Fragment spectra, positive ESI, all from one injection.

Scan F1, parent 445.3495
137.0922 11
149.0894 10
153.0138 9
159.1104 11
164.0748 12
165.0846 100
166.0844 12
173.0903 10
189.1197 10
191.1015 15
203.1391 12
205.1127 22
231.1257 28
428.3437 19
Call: No formula scored well. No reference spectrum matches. Retention time: 13.1 min.

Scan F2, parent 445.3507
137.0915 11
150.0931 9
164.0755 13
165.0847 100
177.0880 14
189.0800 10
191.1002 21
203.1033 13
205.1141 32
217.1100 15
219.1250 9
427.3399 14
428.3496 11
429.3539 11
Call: Mass differences fit H2O to 427.3399. No formula scored well. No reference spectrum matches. Retention time: 13.1 min.

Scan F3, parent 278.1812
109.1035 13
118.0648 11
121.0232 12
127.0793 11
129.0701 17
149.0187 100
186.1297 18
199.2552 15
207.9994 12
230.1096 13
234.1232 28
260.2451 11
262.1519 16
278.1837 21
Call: No formula scored well. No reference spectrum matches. Retention time: 12.9 min.

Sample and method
Sample origin: Homo sapiens
Instrument: maXis
Preparation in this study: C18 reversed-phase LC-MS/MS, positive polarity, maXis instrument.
Material: stool
Method: C18 LC-MS/MS, positive mode, maXis
Clinical group: inflammatory bowel disease
Data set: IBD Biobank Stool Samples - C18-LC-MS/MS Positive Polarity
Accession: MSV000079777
